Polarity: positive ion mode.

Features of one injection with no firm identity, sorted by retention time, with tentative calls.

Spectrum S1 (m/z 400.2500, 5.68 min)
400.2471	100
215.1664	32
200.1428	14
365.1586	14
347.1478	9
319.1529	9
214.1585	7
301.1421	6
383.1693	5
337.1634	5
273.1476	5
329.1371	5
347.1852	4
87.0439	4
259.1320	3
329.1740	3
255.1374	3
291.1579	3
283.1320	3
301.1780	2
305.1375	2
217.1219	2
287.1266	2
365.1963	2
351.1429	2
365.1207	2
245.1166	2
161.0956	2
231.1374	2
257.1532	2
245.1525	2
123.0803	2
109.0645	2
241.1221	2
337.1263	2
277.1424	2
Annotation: Low-mass fragments fit 123.0803 C8H11O+, 109.0645 C7H9O+, 87.0439 C4H7O2+. Formula: undetermined. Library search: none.

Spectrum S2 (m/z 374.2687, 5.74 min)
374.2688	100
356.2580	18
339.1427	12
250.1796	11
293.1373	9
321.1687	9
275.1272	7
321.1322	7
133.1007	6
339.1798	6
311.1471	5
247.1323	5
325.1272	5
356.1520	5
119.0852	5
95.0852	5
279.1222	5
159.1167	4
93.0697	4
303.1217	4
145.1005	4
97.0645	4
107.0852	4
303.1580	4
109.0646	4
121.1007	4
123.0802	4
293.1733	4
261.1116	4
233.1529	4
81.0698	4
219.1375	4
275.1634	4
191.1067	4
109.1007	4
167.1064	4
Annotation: Losses from the precursor: H2O to 356.2580. Ion C23H36NO3+, likely [M+H]+ of C23H35NO3; structure open.

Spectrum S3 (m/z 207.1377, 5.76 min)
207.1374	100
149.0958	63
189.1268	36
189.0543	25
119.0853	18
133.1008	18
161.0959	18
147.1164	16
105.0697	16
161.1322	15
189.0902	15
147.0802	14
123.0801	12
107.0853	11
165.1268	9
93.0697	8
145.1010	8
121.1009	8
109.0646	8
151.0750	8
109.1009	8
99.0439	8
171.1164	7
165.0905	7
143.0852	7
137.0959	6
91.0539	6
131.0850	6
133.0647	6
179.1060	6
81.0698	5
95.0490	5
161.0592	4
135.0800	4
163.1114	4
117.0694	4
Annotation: Losses from the precursor: H2O to 189.1268, CH2O2 to 161.1322, C2H6O to 161.0959, C2H4O2 to 147.1164. Ion C13H19O2+, likely [M+H]+ of C13H18O2; structure open.
Chance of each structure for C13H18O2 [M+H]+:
0.07 4-Oxo-b-ionone, CC(=O)C=CC1=C(C)C(=O)CCC1(C)C
0.06 CC1=CCC2(O1)C(C)=CC(=O)CC2(C)C
0.05 3,5,5-trimethyl-4-[(E)-3-oxobut-1-enyl]cyclohex-3-en-1-one, CC(=O)C=CC1=C(C)CC(=O)CC1(C)C
0.82 other

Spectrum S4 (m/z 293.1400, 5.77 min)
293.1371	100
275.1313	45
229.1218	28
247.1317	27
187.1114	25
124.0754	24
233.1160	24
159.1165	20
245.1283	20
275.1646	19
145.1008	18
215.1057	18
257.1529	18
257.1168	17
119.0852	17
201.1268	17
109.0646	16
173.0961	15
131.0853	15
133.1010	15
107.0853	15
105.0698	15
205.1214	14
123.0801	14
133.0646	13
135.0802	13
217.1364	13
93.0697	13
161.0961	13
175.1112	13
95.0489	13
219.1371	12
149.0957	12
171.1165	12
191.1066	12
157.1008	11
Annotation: Probably not a sample metabolite as such: calcium adduct ion, CaC13H26O3Na+.

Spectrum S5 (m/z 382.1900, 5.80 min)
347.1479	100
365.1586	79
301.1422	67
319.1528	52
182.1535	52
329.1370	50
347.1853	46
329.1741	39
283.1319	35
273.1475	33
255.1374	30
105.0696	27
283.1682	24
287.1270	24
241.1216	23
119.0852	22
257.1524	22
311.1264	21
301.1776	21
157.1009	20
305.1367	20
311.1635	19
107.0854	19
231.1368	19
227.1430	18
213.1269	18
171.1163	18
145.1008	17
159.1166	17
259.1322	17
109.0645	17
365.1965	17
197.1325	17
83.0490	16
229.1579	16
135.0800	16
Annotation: Reads as metal adduct ion.

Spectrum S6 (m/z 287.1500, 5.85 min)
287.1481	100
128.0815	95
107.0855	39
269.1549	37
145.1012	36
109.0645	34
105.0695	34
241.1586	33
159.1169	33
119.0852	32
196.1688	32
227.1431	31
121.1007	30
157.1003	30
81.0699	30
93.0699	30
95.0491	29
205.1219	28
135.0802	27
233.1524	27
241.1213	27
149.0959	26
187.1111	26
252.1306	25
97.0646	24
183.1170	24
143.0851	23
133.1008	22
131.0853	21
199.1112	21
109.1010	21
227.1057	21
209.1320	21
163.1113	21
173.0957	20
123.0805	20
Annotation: Low-mass fragments fit 128.0815 C5H10N3O+, 109.0645 C7H9O+, 107.0855 C8H11+. Formula: undetermined. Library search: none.

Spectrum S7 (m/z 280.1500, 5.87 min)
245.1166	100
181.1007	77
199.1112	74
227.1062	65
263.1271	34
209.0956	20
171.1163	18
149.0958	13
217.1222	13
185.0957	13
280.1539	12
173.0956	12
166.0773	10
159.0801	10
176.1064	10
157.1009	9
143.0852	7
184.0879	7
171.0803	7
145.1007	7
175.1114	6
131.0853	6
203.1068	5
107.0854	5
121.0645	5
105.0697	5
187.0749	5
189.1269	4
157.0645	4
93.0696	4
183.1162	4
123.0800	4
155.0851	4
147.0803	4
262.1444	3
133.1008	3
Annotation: Low-mass fragments fit 107.0854 C8H11+. Formula: undetermined. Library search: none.

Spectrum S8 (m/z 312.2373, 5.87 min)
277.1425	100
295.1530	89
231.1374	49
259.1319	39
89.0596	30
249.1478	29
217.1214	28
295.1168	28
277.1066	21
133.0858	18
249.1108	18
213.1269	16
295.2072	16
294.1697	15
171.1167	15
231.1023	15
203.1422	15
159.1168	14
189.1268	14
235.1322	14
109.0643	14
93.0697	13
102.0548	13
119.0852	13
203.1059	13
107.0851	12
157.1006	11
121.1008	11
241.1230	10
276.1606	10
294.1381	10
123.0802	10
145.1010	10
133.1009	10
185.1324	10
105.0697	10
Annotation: Ion C14H34NO6+, likely [M+NH4]+ of C14H30O6; structure open. Much of the strong signal is not assigned to this ion.

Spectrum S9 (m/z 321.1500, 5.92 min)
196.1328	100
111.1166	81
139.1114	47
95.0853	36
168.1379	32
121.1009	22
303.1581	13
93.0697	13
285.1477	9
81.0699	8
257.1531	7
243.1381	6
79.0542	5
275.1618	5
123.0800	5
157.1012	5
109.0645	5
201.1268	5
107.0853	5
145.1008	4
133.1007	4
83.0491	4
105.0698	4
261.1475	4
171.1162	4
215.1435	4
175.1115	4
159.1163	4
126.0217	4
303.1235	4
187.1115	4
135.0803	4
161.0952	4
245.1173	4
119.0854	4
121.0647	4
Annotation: Low-mass fragments fit 139.1114 C9H15O+, 111.1166 C8H15+, 95.0853 C7H11+. Formula: undetermined. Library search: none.

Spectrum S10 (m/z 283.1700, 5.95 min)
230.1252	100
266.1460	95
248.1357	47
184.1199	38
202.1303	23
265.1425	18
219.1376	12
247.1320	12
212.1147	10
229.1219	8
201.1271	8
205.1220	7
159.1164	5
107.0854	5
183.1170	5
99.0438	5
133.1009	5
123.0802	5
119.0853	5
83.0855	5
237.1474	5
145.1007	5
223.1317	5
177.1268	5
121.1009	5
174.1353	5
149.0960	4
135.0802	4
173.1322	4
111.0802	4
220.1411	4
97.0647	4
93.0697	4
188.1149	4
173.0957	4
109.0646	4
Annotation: Low-mass fragments fit 159.1164 C12H15+, 107.0854 C8H11+, 99.0438 C5H7O2+. Formula: undetermined. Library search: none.

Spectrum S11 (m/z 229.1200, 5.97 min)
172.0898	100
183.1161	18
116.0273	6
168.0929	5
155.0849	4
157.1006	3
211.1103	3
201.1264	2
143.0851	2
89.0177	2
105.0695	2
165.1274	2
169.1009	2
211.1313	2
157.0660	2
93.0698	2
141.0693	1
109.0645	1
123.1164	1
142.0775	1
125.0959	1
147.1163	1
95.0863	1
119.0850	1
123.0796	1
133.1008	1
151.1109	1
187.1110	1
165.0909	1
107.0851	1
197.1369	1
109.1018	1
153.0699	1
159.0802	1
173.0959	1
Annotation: Ion formula probably C13H18NaO2+. Another ion of the same compound would help confirm this.

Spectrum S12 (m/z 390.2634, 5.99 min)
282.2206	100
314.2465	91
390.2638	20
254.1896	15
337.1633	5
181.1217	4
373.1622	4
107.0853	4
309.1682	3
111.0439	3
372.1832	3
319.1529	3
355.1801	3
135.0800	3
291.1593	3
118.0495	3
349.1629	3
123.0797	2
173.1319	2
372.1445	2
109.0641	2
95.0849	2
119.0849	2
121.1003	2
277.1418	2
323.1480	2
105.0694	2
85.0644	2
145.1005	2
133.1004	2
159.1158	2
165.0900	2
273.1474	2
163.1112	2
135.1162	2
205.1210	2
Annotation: Ion C23H36NO4+, likely [M+H]+ of C23H35NO4; structure open.

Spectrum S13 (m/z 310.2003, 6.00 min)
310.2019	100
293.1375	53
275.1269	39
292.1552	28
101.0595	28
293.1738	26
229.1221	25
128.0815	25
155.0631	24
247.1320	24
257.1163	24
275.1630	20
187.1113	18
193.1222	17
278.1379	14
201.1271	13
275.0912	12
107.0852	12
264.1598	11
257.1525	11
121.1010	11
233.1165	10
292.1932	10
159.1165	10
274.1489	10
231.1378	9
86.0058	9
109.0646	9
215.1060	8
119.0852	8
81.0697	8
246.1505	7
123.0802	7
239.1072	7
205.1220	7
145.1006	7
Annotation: Losses from the precursor: NH3 to 293.1738, H2O + NH3 to 275.1630. Ion formula probably C17H28NO4+.

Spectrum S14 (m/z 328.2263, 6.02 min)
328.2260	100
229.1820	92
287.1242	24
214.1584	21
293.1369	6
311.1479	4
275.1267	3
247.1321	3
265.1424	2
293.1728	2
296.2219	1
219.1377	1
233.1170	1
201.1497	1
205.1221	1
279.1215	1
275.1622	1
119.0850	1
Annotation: Ion formula probably C21H30NO2+.

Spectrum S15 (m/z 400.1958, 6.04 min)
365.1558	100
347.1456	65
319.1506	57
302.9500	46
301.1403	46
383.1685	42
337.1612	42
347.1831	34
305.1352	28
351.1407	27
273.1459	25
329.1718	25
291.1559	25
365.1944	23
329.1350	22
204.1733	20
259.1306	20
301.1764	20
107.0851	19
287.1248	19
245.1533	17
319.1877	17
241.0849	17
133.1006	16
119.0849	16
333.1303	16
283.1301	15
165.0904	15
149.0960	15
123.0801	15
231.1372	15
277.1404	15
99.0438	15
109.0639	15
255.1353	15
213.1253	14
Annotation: Losses from the precursor: NH3 to 383.1685. Composition C19H30NO8+; not identified further. A better scan would help confirm this.

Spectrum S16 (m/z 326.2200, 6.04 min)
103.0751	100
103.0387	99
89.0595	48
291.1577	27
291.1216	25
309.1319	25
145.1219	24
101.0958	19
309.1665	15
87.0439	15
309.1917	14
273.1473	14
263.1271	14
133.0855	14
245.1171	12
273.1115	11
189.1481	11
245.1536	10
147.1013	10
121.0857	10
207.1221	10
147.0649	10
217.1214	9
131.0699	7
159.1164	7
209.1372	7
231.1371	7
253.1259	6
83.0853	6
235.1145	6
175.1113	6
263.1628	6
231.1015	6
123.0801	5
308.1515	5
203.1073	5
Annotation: Low-mass fragments fit 103.0751 C5H11O2+, 103.0387 C4H7O3+, 89.0595 C4H9O2+. Formula: undetermined. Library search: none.
